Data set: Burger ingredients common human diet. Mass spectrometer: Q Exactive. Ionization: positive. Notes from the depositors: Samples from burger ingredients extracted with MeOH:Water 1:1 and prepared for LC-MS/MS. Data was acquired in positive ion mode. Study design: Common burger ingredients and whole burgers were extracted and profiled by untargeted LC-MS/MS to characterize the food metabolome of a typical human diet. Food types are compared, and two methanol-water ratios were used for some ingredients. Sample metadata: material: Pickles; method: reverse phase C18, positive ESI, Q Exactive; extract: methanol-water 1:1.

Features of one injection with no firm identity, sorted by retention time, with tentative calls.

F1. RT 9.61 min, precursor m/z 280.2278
125.0963|17 C8H13O+
137.0963|38 C9H13O+
151.1119|28 C10H15O+
179.1069|100 C11H15O2+
235.1696|42 C15H23O2+ (C2H7N lost)
What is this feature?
Best ion formula, uncertain: C17H30NO2+. Confidence 0.60.

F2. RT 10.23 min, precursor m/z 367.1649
57.0777|4
120.9856|5
183.1852|15
331.1884|100 C18H28NaO4+ (HCl lost)
349.3212|15
367.1652|54 C18H29ClNaO4+ (precursor)
Identity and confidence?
Ion C18H29ClNaO4+, likely [M+Na]+ of C18H29ClO4; structure open. This scan alone may not settle the call. Confidence 0.83.

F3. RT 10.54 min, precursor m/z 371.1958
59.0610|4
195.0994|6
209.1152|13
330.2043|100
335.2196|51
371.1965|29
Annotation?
Best ion formula, uncertain: C18H33ClNaO4+. This scan alone may not settle the call. Much of the strong signal is not assigned to this ion.

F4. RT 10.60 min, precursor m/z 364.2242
67.0547|21 C5H7+
71.0860|15 C5H11+
74.9998|12 C3H4Cl+
79.0545|4 C6H7+
81.0702|7 C6H9+
83.0858|8 C6H11+
91.0542|5 C7H7+
93.0700|8 C7H9+
95.0857|6 C7H11+
99.0805|11 C6H11O+
102.9947|9 C4H4ClO+
105.0700|8 C8H9+
107.0858|5 C8H11+
109.1013|50 C8H13+
111.0806|5 C7H11O+
119.0859|10 C9H11+
125.0964|8 C8H13O+
133.1013|7 C10H13+
137.0964|8 C9H13O+
147.1172|18 C11H15+
151.1122|4 C10H15O+
155.1069|84 C9H15O2+
157.1015|5 C12H13+
159.1172|4 C12H15+
173.1176|100 C9H17O3+
175.0887|24 C9H16ClO+
175.1118|5 C12H15O+
183.0940|8 C11H16Cl+
185.0728|4
201.1044|4 C11H18ClO+
229.0995|31
247.1099|68 C12H20ClO3+
275.2008|21
293.2111|24
311.1773|16 C18H28ClO2+ (2 H2O + NH3 lost)
329.1897|4
What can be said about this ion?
Best ion formula, uncertain: C18H35ClNO4+. Confidence 0.74.

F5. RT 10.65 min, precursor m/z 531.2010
124.0519|7
137.0596|25 C8H9O2+
145.0286|20 C9H5O2+
150.0678|7
151.0394|5 C8H7O3+
163.0750|10 C10H11O2+
175.0756|16 C11H11O2+
177.0547|90 C10H9O3+
189.0549|5 C11H9O3+
190.0621|10 C11H10O3+•
191.0703|8 C11H11O3+
201.0549|4 C12H9O3+
203.0704|18 C12H11O3+
207.2489|4
215.0705|25 C13H11O3+
217.0499|4 C12H9O4+
219.0652|67 C12H11O4+
226.0633|11 C14H10O3+•
231.0649|4 C13H11O4+
232.0756|4
244.0734|4
245.0812|8 C14H13O4+
259.0964|16 C15H15O4+
321.1127|6 C20H17O4+
339.1238|25 C20H19O5+
350.1153|12 C21H18O5+•
367.1167|13
368.1255|100 C21H20O6+•
What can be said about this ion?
Best ion formula, uncertain: C31H31O8+. Confidence 0.54.

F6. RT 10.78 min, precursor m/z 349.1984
95.0856|4 C7H11+
109.1015|9 C8H13+
137.0594|9 C8H9O2+
155.1074|7 C9H15O2+
173.1174|6 C9H17O3+
199.9482|3
308.1575|5
329.1223|4
331.1363|14
331.2628|4
349.1986|100 C18H30NaO5+ (precursor)
Which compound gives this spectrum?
Ion C18H30NaO5+, likely [M+Na]+ of C18H30O5; structure open. This scan alone may not settle the call. Confidence 0.72.

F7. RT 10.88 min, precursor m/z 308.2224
55.0549|30 C4H7+
67.0546|24 C5H7+
69.0703|62 C5H9+
79.0544|54 C6H7+
80.0496|7 C5H6N+
81.0699|38 C6H9+
83.0857|21 C6H11+
91.0543|19 C7H7+
93.0701|46 C7H9+
95.0859|11 C7H11+
97.1013|19 C7H13+
98.9842|100
105.0700|7 C8H9+
107.0855|16 C8H11+
108.0809|34 C7H10N+
117.0702|8 C9H9+
119.0856|12 C9H11+
120.0809|11 C8H10N+
121.1013|12 C9H13+
125.0962|21 C8H13O+
131.0855|11 C10H11+
133.1012|9 C10H13+
134.0963|10 C9H12N+
137.0599|25 C8H9O2+
137.0695|7
138.1274|9 C9H16N+
147.1169|11 C11H15+
148.1122|44 C10H14N+
176.1441|20 C12H18N+
186.1288|8
192.1386|10 C12H18NO+
204.1385|21 C13H18NO+
220.9073|11
222.1489|21 C13H20NO2+ (C5H10O lost)
290.2119|98 C18H28NO2+ (H2O lost)
308.2236|29 C18H30NO3+ (precursor)
Which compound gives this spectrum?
The ion is C18H30NO3+. Confidence 1.00.

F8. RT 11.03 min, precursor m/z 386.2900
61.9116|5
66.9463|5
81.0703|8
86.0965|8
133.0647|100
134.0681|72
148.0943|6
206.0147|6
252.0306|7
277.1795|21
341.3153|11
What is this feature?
Fragments with one fitting formula: 86.0965 C5H12N+, 81.0703 C6H9+. No formula scored well. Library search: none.

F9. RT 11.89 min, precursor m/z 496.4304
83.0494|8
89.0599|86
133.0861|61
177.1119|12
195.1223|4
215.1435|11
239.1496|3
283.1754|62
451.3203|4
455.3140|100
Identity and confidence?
Fragments with one fitting formula: 133.0861 C6H13O3+, 89.0599 C4H9O2+, 83.0494 C5H7O+. No formula scored well. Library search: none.
